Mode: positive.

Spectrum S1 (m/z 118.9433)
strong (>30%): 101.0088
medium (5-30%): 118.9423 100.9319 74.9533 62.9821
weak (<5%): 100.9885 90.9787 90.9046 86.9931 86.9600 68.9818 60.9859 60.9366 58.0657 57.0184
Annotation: Likely inorganic or metal-containing ion. Estimated probability 0.80. Eluted at 21.1 min.

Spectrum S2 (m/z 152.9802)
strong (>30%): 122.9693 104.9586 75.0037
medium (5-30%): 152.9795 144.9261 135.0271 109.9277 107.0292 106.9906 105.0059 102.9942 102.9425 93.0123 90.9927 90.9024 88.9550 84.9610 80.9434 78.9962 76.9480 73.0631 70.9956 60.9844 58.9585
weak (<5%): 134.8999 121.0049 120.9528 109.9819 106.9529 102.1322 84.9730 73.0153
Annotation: Likely inorganic or metal-containing ion. Estimated probability 0.80. Eluted at 21.1 min.

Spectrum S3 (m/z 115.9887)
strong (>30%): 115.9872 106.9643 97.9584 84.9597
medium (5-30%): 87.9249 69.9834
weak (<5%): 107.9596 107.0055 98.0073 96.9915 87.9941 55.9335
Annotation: Likely inorganic or metal-containing ion. Estimated probability 0.80. Eluted at 21.1 min.

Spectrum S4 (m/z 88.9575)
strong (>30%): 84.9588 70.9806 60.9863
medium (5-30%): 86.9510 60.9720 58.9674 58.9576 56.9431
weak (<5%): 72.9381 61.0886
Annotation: Likely inorganic or metal-containing ion. Estimated probability 0.80. Eluted at 21.1 min.

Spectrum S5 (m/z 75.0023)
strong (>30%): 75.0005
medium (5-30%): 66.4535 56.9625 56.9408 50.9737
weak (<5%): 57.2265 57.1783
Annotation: Likely inorganic or metal-containing ion. A better scan would help confirm this. Estimated probability 0.78. Eluted at 21.1 min.

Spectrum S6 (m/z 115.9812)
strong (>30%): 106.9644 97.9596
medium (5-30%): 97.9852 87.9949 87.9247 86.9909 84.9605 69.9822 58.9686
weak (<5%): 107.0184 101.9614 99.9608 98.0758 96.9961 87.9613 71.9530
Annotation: Likely inorganic or metal-containing ion. Estimated probability 0.80. Eluted at 21.1 min.

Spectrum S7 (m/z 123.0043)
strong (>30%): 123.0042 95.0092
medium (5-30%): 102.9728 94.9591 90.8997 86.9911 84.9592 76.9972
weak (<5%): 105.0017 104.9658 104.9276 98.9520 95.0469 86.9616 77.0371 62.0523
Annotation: Likely inorganic or metal-containing ion. A better scan would help confirm this. Estimated probability 0.78. Eluted at 21.1 min.

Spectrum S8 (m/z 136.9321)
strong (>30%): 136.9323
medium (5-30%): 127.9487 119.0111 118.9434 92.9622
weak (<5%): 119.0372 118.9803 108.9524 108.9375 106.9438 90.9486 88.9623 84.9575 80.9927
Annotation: Likely inorganic or metal-containing ion. Estimated probability 0.65. Eluted at 21.2 min.

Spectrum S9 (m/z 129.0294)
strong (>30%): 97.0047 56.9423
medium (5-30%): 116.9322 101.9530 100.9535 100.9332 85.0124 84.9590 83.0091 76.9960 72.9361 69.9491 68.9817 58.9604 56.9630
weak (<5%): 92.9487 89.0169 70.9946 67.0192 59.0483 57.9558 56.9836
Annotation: Likely inorganic or metal-containing ion. A better scan would help confirm this. Estimated probability 0.76. Eluted at 21.2 min.

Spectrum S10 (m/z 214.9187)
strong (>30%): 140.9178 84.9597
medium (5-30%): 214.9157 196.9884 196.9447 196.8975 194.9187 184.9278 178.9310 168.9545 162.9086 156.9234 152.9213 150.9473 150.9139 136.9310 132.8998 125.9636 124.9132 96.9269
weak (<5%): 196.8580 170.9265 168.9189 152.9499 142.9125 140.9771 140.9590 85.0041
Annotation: Likely inorganic or metal-containing ion. Estimated probability 0.65. Eluted at 21.2 min.

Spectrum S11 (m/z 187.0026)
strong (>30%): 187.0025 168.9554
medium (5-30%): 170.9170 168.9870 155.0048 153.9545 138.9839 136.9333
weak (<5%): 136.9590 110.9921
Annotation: Likely inorganic or metal-containing ion. Estimated probability 0.80. Eluted at 21.2 min.

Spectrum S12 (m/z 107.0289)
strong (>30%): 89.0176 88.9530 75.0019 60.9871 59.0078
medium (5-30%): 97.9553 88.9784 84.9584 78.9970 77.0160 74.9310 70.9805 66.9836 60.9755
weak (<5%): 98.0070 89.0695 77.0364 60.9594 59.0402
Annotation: Losses from the precursor: H2O to 89.0176, C2H4 to 78.9970, CH4O to 75.0019, C2H6O to 60.9871. Eluted at 21.2 min.

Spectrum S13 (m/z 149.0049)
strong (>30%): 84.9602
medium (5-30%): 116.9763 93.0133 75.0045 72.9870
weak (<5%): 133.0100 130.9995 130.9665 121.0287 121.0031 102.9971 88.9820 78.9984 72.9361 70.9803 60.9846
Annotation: Likely inorganic or metal-containing ion. Estimated probability 0.80. Eluted at 21.3 min.

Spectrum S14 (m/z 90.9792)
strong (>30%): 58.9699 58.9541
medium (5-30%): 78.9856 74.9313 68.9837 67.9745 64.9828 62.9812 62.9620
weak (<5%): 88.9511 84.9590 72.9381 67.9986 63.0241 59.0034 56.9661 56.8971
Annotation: Likely inorganic or metal-containing ion. Estimated probability 0.80. Eluted at 21.4 min.

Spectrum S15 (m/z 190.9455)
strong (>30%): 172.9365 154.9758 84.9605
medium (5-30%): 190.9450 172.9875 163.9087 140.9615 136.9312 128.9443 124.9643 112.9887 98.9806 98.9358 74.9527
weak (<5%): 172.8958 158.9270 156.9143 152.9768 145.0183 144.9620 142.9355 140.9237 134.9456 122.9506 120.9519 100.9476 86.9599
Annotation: Likely inorganic or metal-containing ion. Estimated probability 0.80. Eluted at 21.4 min.

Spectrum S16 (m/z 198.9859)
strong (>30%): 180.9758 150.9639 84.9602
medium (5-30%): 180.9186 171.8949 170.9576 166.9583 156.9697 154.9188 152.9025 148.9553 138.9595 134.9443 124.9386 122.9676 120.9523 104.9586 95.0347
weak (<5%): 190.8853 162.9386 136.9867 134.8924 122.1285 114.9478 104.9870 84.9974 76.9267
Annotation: Likely inorganic or metal-containing ion. Estimated probability 0.80. Eluted at 21.5 min.

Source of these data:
Organism or sample type: Mus musculus
MS platform: 6545 Q-TOF LC/MS
Preparation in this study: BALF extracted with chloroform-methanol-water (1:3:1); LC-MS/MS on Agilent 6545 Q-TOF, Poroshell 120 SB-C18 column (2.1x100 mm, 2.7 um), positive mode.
Extract: chloroform-methanol-water (1:3:1)
Material: bronchoalveolar lavage fluid
Treatment: sham (no EV treatment)
Health: ARDS model
Latitude and longitude as deposited: 40.00 N, 83.02 W
Dataset: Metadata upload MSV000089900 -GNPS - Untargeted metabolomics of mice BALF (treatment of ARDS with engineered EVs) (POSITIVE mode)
